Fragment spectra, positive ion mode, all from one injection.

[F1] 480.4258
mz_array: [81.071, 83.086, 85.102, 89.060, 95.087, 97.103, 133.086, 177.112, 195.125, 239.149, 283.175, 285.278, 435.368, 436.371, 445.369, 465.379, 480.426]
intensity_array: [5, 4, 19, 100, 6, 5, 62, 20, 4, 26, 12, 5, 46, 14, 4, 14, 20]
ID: [M+NH4]+ of C26H54O6; a weak lead is 2-[2-[2-[2-(2-hexadecoxyethoxy)ethoxy]ethoxy]ethoxy]ethanol, CCCCCCCCCCCCCCCCOCCOCCOCCOCCOCCO or something close to it. Estimated probability 0.57. Retention time: 363 s.
Peaks: 480.426 = precursor; 435.368 = C24H51O6+ (loss of C2H7N); 239.149 = C10H23O6+; 85.102 = C6H13+; 83.086 = C6H11+; 81.071 = C6H9+
Possible structures for C26H54O6 [M+NH4]+ (probability): 0.57 2-[2-[2-[2-(2-hexadecoxyethoxy)ethoxy]ethoxy]ethoxy]ethanol, CCCCCCCCCCCCCCCCOCCOCCOCCOCCOCCO; 0.43 not listed

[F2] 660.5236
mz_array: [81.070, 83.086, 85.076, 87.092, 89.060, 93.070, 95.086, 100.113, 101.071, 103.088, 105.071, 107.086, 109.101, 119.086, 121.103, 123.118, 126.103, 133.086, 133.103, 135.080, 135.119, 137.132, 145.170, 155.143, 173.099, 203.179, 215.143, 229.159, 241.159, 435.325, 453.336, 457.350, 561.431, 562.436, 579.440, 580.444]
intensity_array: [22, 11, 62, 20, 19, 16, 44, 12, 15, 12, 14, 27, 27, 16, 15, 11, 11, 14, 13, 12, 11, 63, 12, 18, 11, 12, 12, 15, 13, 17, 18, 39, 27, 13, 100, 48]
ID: Fragments with one fitting formula: 145.170 C8H21N2+, 137.132 C10H17+, 126.103 C6H12N3+, 119.086 C9H11+, 109.101 C8H13+, 107.086 C8H11+, 101.071 C4H9N2O+, 100.113 C6H14N+, 95.086 C7H11+, 93.070 C7H9+, 89.060 C4H9O2+, 87.092 C4H11N2+, 85.076 C4H9N2+, 83.086 C6H11+, 81.070 C6H9+. Commonly read as 89.060 (polyethylene glycol unit), though other structures fit. Retention time: 364 s.

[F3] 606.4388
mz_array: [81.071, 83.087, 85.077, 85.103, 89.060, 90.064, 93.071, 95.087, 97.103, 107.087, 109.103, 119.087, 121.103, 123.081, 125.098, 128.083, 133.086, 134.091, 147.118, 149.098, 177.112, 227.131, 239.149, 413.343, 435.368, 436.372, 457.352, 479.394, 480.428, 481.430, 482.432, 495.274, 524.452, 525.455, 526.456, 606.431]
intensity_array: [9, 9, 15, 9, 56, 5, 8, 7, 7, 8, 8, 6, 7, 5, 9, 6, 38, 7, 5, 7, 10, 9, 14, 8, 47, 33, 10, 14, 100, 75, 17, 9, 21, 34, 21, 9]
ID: Fragments with one fitting formula: 89.060 C4H9O2+. Commonly read as 89.060 (polyethylene glycol unit), though other structures fit. Retention time: 364 s.

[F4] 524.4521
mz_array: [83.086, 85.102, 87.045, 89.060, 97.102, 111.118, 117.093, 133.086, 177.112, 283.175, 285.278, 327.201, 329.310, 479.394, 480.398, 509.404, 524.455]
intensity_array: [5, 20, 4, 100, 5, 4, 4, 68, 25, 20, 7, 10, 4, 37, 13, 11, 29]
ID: [M+NH4]+ of C28H58O7; a weak lead is CCCCCCCCCCCCCCCCOCCOCCOCCOCCOCCOCCO or something close to it. Estimated probability 0.50. Retention time: 364 s.
Peaks: 524.455 = precursor; 479.394 = C26H55O7+ (loss of C2H7N); 285.278 = C18H37O2+; 283.175 = C12H27O7+; 97.102 = C7H13+; 85.102 = C6H13+; 83.086 = C6H11+
Possible structures for C28H58O7 [M+NH4]+ (probability): 0.50 CCCCCCCCCCCCCCCCOCCOCCOCCOCCOCCOCCO; 0.50 not listed

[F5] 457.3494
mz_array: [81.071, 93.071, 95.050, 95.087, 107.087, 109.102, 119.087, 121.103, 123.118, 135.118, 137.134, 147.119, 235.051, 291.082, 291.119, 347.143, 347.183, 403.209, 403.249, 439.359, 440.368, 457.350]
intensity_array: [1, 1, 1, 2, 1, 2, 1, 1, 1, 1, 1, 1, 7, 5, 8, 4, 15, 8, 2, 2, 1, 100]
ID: Ion formula C24H50NaO6+; adduct and structure open. This ion alone may not settle the call. Retention time: 365 s.

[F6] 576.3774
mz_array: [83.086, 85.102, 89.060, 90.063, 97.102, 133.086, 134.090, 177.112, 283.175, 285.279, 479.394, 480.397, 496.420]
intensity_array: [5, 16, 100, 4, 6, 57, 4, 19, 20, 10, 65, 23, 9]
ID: [M+NH4]+ of C26H54O10S; a weak lead is CCCCCCCCCCCCCCOCCOCCOCCOCCOCCOCCOS(=O)(=O)O or something close to it. Class: Organic sulfuric acids and derivatives. Estimated probability 0.54. Retention time: 365 s.
Peaks: 479.394 = C26H55O7+ (loss of H3NO3S); 285.279 = C18H37O2+; 283.175 = C12H27O7+; 177.112 = C8H17O4+; 97.102 = C7H13+; 89.060 = C4H9O2+; 85.102 = C6H13+; 83.086 = C6H11+
Possible structures for C26H54O10S [M+NH4]+ (probability): 0.54 CCCCCCCCCCCCCCOCCOCCOCCOCCOCCOCCOS(=O)(=O)O; 0.46 not listed

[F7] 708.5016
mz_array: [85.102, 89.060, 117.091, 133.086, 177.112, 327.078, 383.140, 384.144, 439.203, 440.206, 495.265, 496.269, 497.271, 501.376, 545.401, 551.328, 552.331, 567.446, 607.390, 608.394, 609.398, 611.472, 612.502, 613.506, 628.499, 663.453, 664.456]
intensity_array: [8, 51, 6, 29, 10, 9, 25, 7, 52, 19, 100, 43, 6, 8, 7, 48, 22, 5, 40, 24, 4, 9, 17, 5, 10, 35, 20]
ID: Fragments with one fitting formula: 117.091 C6H13O2+, 89.060 C4H9O2+, 85.102 C6H13+. Commonly read as 89.060 (polyethylene glycol unit), though other structures fit. Retention time: 365 s.

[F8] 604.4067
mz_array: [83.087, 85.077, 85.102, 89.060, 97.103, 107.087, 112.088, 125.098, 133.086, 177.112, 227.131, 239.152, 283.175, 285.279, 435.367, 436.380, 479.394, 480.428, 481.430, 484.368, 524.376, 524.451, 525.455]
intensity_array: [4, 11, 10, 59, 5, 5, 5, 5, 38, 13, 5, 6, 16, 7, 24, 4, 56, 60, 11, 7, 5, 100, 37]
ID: Ion formula probably C28H62NO10S+. The call may need more than this one scan. Retention time: 365 s.

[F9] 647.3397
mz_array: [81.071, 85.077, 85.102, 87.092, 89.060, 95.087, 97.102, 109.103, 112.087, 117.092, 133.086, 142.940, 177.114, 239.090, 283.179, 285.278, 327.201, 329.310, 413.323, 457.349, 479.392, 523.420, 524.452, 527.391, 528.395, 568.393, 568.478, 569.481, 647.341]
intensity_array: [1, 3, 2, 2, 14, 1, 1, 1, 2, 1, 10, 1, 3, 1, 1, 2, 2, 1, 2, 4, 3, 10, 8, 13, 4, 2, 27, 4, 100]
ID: Fragments with one fitting formula: 89.060 C4H9O2+, 87.092 C4H11N2+, 85.102 C6H13+, 85.077 C4H9N2+. Commonly read as 89.060 (polyethylene glycol unit), though other structures fit. Retention time: 365 s.

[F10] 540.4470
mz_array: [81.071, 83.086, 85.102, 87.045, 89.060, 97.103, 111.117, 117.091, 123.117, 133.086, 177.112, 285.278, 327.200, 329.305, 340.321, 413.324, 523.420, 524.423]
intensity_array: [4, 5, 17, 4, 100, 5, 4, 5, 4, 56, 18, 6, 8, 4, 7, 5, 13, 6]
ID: [M+NH4]+ of C28H58O8; a weak lead is CCCCCCCCCCCCCCOCCOCCOCCOCCOCCOCCOCCO or something close to it. Class: Organooxygen compounds. Estimated probability 0.52. Retention time: 366 s.
Peaks: 523.420 = C28H59O8+ (loss of NH3); 327.200 = C14H31O8+; 285.278 = C18H37O2+; 123.117 = C9H15+; 117.091 = C6H13O2+; 111.117 = C8H15+; 85.102 = C6H13+; 83.086 = C6H11+; 81.071 = C6H9+
Possible structures for C28H58O8 [M+NH4]+ (probability): 0.52 CCCCCCCCCCCCCCOCCOCCOCCOCCOCCOCCOCCO; 0.48 not listed

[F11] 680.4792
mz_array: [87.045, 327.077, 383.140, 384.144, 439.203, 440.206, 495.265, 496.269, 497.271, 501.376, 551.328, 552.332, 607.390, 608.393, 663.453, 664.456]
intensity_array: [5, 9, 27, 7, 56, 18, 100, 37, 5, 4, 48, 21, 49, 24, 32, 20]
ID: Likely Tris(2,4-di-tert-butylphenyl)phosphate, CC(C)(C)c1ccc(OP(=O)(Oc2ccc(C(C)(C)C)cc2C(C)(C)C)Oc2ccc(C(C)(C)C)cc2C(C)(C)C)c(C(C)(C)C)c1 (C42H63O4P, [M+NH4]+). Estimated probability 0.85. Retention time: 366 s.
Peaks: 663.453 = C42H64O4P+ (loss of NH3); 607.390 = C38H56O4P+ (loss of C4H11N); 551.328 = C34H48O4P+ (loss of C8H19N); 495.265 = C30H40O4P+ (loss of C12H27N); 439.203 = C26H32O4P+; 383.140 = C22H24O4P+; 327.077 = C18H16O4P+
Possible structures for C42H63O4P [M+NH4]+ (probability): 0.85 Tris(2,4-di-tert-butylphenyl)phosphate, CC(C)(C)c1ccc(OP(=O)(Oc2ccc(C(C)(C)C)cc2C(C)(C)C)Oc2ccc(C(C)(C)C)cc2C(C)(C)C)c(C(C)(C)C)c1; 0.15 not listed

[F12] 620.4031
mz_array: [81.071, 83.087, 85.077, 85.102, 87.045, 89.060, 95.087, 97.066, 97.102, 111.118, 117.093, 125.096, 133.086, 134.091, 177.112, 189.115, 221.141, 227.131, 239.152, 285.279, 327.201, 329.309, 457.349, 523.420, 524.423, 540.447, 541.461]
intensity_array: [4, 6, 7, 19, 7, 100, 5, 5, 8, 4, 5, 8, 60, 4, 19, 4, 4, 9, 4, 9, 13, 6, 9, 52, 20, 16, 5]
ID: [M+NH4]+ of C28H58O11S; probably CCCCCCCCCCCCCCOCCOCCOCCOCCOCCOCCOCCOS(=O)(=O)O or a near isomer. Estimated probability 0.70. Retention time: 367 s.
Peaks: 523.420 = C28H59O8+ (loss of H3NO3S); 327.201 = C14H31O8+; 285.279 = C18H37O2+; 177.112 = C8H17O4+; 97.102 = C7H13+; 89.060 = C4H9O2+; 85.102 = C6H13+
Possible structures for C28H58O11S [M+NH4]+ (probability): 0.70 CCCCCCCCCCCCCCOCCOCCOCCOCCOCCOCCOCCOS(=O)(=O)O; 0.30 not listed

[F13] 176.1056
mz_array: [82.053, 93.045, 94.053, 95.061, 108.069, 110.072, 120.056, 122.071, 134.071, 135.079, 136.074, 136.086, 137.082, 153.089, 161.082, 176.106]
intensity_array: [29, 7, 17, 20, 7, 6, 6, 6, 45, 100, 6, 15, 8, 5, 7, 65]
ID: Fragments with one fitting formula: 134.071 C7H8N3+, 122.071 C6H8N3+. Retention time: 367 s.

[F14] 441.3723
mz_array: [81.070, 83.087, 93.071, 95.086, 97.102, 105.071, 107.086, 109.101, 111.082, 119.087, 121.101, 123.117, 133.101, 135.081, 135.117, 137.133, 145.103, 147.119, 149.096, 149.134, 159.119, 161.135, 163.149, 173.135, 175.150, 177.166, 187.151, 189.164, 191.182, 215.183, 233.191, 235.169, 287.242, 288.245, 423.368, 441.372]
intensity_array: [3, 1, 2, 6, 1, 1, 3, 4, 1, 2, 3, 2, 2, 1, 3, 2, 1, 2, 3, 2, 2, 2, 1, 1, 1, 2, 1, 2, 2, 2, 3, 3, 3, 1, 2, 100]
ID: [M+H]+ of C30H48O2; probably 11-oxo-alpha-amyrin, CC1CCC2(C)CCC3(C)C(=CC(=O)C4C5(C)CCC(O)C(C)(C)C5CCC43C)C2C1C or a near isomer. Estimated probability 0.83. Retention time: 367 s.
Peaks: 441.372 = precursor; 235.169 = C15H23O2+; 233.191 = C16H25O+; 189.164 = C14H21+; 163.149 = C12H19+; 137.133 = C10H17+; 135.117 = C10H15+; 123.117 = C9H15+; 109.101 = C8H13+; 107.086 = C8H11+; 105.071 = C8H9+; 97.102 = C7H13+; 95.086 = C7H11+; 81.070 = C6H9+
Possible structures for C30H48O2 [M+H]+ (probability): 0.28 11-oxo-beta-amyrin, CC1(C)CCC2(C)CCC3(C)C(=CC(=O)C4C5(C)CCC(O)C(C)(C)C5CCC43C)C2C1; 0.17 11-oxo-alpha-amyrin, CC1CCC2(C)CCC3(C)C(=CC(=O)C4C5(C)CCC(O)C(C)(C)C5CCC43C)C2C1C; 0.55 not listed

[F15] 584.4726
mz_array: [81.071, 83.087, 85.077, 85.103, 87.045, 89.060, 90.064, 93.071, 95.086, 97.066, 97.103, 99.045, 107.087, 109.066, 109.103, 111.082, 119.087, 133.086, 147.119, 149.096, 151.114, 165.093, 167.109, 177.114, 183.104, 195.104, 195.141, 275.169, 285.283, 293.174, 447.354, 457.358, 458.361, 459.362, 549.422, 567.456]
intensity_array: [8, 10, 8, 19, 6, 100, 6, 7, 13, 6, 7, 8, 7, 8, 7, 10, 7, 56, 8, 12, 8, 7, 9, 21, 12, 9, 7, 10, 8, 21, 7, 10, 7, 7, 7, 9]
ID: Ion formula probably C30H66NO9+. Estimated probability 0.75. Retention time: 368 s.
Peaks: 293.174 = C17H25O4+; 183.104 = C13H13N+•; 177.114 = C11H15NO+•; 95.086 = C7H11+; 89.060 = C4H9O2+

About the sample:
Source given for the study: drinking fountain
MS platform: Q Exactive
Preparation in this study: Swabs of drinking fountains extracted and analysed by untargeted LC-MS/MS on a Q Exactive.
Setting: public drinking fountain
Material: drinking fountain swab
Study: Wide MS Course Human Habitat Group 5
